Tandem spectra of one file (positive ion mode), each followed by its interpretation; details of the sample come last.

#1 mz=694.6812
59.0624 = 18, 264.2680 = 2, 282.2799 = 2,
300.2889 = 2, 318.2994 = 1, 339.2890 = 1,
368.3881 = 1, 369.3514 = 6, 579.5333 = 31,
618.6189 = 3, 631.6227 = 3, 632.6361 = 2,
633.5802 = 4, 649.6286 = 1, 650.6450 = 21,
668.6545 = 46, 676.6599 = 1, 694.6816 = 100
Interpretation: Reads as inorganic or metal-containing ion. Estimated probability 0.80. tR 8.7 min.

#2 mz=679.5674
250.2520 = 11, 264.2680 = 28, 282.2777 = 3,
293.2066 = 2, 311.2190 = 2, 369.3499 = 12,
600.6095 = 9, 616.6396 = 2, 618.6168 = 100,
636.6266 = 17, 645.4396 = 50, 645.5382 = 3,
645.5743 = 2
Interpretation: Ion formula C45H75O4+; adduct and structure open. This scan alone may not settle the call. Some main peaks are unassigned, so the spectrum may be mixed. tR 8.8 min.

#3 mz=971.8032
597.4875 = 3, 599.5009 = 8, 621.4883 = 5,
829.7115 = 3, 852.6792 = 29 = C54H92O7+•, 878.6973 = 9,
901.7263 = 43 = C54H97N2O8+, 927.7706 = 32 = C57H103N2O7+, 936.7430 = 100,
971.7983 = 52 = C59H107N2O8+ (precursor)
Interpretation: Tentative composition C59H107N2O8+. Another ion of the same compound would help confirm this. Estimated probability 0.50. tR 8.8 min.

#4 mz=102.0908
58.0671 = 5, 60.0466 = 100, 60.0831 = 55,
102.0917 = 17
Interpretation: Tentative composition C5H12NO+. Some main peaks are unassigned, so the spectrum may be mixed. tR 8.8 min.

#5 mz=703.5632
147.1164 = 2, 161.1316 = 2, 184.0726 = 3,
243.2090 = 2, 259.2384 = 2, 295.2214 = 2,
335.2209 = 5, 369.3515 = 89 = C27H45+, 370.3552 = 10,
371.3569 = 8, 478.3884 = 3, 645.5580 = 3,
663.5714 = 7, 681.5765 = 3, 698.6042 = 26,
701.3148 = 2, 703.5630 = 100 = C45H76NaO4+ (precursor)
Interpretation: Tentative composition C45H76NaO4+. Estimated probability 0.57. tR 8.8 min.

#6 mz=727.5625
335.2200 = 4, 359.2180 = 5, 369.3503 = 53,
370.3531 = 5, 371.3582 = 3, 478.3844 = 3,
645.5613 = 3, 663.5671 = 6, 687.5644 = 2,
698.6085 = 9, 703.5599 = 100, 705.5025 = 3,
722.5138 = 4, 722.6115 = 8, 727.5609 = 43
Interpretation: Tentative composition C47H76NaO4+. Another ion of the same compound would help confirm this. tR 8.8 min.

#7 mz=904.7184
184.0723 = 6 = C5H15NO4P+, 816.7011 = 3, 851.7100 = 22 = C51H98NO6P+•,
878.6968 = 21 = C52H97NO7P+, 886.7460 = 9, 891.7044 = 100 = C53H98NO7P+•,
904.7166 = 54 = C54H99NO7P+ (precursor)
Interpretation: Tentatively the lipid PC O-46:6 (C54H98NO7P, [M+H]+). This scan alone may not settle the call. Estimated probability 0.63. tR 8.8 min.

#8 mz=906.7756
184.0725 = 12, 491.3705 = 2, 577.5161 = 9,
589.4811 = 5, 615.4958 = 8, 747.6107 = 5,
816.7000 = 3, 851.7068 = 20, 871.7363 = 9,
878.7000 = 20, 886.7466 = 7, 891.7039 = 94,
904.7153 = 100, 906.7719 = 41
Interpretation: Ion formula C55H104NO8+; adduct and structure open. This scan alone may not settle the call. Some main peaks are unassigned, so the spectrum may be mixed. tR 8.8 min.

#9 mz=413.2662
119.0870 = 2, 121.0992 = 3, 133.0997 = 6,
135.1165 = 11 = C10H15+, 137.1318 = 2, 147.1166 = 13 = C11H15+,
159.1162 = 3 = C12H15+, 161.1310 = 12, 161.1427 = 2,
175.1460 = 3, 189.0127 = 5, 189.1641 = 5 = C14H21+,
229.1951 = 3 = C17H25+, 243.2098 = 3 = C18H27+, 301.1420 = 15 = C16H22NaO4+,
369.3505 = 54, 413.2649 = 100 = C24H38NaO4+ (precursor)
Interpretation: Ion C24H38NaO4+, likely [M+Na]+ of C24H38O4; structure open. Estimated probability 0.74. tR 8.9 min.

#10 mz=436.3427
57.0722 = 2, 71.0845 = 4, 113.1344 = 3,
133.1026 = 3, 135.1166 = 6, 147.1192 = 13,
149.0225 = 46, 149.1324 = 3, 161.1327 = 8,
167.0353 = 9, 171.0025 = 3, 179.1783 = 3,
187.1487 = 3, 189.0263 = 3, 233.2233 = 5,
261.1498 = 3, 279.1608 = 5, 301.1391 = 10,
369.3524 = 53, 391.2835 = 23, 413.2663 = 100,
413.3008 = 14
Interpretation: Ion formula C26H46NO4+; adduct and structure open. This scan alone may not settle the call. Some main peaks are unassigned, so the spectrum may be mixed. tR 8.9 min.

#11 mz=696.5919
161.1323 = 2, 252.2682 = 3, 264.2679 = 38 = C18H34N+,
278.2835 = 6 = C19H36N+, 282.2788 = 6 = C18H36NO+, 293.2109 = 10 = C18H29O3+,
311.2216 = 11 = C18H31O4+, 369.3520 = 90 = C27H45+, 413.2661 = 4,
602.6244 = 2, 614.6217 = 10, 632.6339 = 100,
633.6359 = 8, 650.6434 = 22, 651.6481 = 3,
679.5648 = 10 = C45H75O4+, 696.5911 = 11 = C45H78NO4+ (precursor)
Interpretation: Ion formula C45H78NO4+; adduct and structure open. Likely class: Steroids and steroid derivatives. This scan alone may not settle the call. Estimated probability 0.96. tR 8.9 min.

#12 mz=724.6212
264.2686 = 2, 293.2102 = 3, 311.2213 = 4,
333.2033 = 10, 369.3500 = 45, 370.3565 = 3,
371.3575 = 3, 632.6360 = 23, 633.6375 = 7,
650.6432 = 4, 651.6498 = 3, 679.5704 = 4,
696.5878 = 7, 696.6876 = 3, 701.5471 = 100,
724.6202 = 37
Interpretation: Ion C47H82NO4+, likely [M+NH4]+ of C47H78O4; structure open. tR 8.9 min.

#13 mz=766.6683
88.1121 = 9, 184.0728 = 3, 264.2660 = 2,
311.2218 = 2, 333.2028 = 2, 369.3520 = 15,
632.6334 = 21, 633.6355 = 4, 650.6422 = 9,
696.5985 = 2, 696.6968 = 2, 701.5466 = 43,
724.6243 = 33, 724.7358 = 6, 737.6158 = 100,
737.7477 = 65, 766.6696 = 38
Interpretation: Neutral losses: C3H6 to 724.6243. Fragments with one fitting formula: 88.1121 C5H14N+. tR 8.9 min.

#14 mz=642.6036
252.2672 = 5 = C17H34N+, 264.2671 = 59 = C18H34N+, 282.2781 = 6 = C18H36NO+,
341.3036 = 12 = C21H41O3+, 383.3319 = 7, 429.3687 = 3,
602.6200 = 2, 607.5634 = 43 = C39H75O4+, 614.6203 = 8,
632.6317 = 100, 642.6016 = 6 = C39H80NO5+ (precursor)
Interpretation: Ion formula C39H80NO5+; adduct and structure open. Likely class: Glycerolipids. Estimated probability 1.00. tR 8.9 min.

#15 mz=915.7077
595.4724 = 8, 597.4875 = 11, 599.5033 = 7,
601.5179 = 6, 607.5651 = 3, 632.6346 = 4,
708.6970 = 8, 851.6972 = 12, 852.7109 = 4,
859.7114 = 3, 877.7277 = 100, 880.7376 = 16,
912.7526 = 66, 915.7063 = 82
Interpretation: Tentative composition C57H96NaO7+. Another ion of the same compound would help confirm this. Some main peaks are unassigned, so the spectrum may be mixed. tR 8.9 min.

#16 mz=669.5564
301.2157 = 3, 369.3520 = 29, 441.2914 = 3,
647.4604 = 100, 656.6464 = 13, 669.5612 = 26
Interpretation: Tentative composition C47H73O2+. This scan alone may not settle the call. Some main peaks are unassigned, so the spectrum may be mixed. tR 9.0 min.

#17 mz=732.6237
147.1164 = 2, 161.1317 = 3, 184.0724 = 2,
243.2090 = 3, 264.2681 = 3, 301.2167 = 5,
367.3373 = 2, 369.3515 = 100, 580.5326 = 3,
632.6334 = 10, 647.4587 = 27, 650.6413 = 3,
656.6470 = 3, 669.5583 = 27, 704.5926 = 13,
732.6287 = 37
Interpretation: Neutral losses: C2H4 to 704.5926. Ranked ion formulas (unconfirmed): C42H87NO6P+ (score 0.61, explains 84%). If right, neutral C42H86NO6P, [M+H]+. Assuming C42H87NO6P+: fragment formulas: 704.5926 C40H83NO6P+, 669.5583 C40H78O5P+, 632.6334 C42H82NO2+, 369.3515 C27H45+, 301.2167 C20H29O2+. tR 9.0 min.

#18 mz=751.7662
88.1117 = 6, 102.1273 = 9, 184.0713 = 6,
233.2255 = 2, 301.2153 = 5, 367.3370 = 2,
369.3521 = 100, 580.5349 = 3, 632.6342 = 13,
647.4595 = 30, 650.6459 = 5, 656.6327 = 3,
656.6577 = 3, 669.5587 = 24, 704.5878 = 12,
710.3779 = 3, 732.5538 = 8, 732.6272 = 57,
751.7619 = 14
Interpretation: Fragments with one fitting formula: 102.1273 C6H16N+, 88.1117 C5H14N+. tR 9.0 min.

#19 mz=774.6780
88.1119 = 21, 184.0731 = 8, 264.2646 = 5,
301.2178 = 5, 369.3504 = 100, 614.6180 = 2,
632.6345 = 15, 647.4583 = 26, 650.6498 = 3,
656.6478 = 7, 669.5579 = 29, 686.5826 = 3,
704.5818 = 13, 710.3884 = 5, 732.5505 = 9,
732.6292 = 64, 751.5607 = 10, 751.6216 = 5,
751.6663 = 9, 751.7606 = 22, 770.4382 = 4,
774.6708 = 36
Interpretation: Neutral losses: C3H6 to 732.6292. Fragments with one fitting formula: 88.1119 C5H14N+. tR 9.0 min.

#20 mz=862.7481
184.0720 = 4, 243.2099 = 3, 261.2207 = 9 = C18H29O+,
369.3518 = 19 = C27H45+, 545.4554 = 9 = C35H61O4+, 549.4875 = 24 = C35H65O4+,
571.4722 = 11, 573.4881 = 7 = C37H65O4+, 599.5029 = 12,
632.6368 = 4, 647.4595 = 8, 669.5607 = 8,
704.5903 = 5, 710.3849 = 3, 732.6295 = 17 = C46H84O6+•,
751.5579 = 2, 751.6778 = 3, 751.7654 = 7,
774.6702 = 23 = C49H90O6+•, 809.7031 = 6 = C53H93O5+, 827.7145 = 100 = C53H95O6+,
862.7493 = 50 = C53H100NO7+ (precursor)
Interpretation: Ion C53H100NO7+, likely [M+NH4]+ of C53H96O7; structure open. Estimated probability 0.89. tR 9.0 min.

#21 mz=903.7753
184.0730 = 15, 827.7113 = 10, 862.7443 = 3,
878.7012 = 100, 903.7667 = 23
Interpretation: Tentative composition C55H103N2O7+. Another ion of the same compound would help confirm this. Some main peaks are unassigned, so the spectrum may be mixed. tR 9.0 min.

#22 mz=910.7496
184.0729 = 3, 549.4861 = 6 = C35H65O4+, 573.4859 = 6 = C37H65O4+,
575.5031 = 11 = C37H67O4+, 599.5021 = 8 = C39H67O4+, 611.4681 = 2,
613.4805 = 11 = C39H65O5+, 615.4992 = 2, 619.4730 = 2,
621.4887 = 2, 816.7070 = 2, 827.7089 = 10 = C53H95O6+,
862.7450 = 4, 875.7118 = 26 = C57H95O6+, 878.7000 = 100 = C56H94O7+•,
893.7214 = 22 = C57H97O7+, 903.7589 = 48
Interpretation: Ion C57H100NO7+, likely [M+NH4]+ of C57H96O7; structure open. Likely class: Glycerolipids. This scan alone may not settle the call. Estimated probability 0.88. tR 9.0 min.

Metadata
Source: Homo sapiens
Sample metadata: material: plasma
Study: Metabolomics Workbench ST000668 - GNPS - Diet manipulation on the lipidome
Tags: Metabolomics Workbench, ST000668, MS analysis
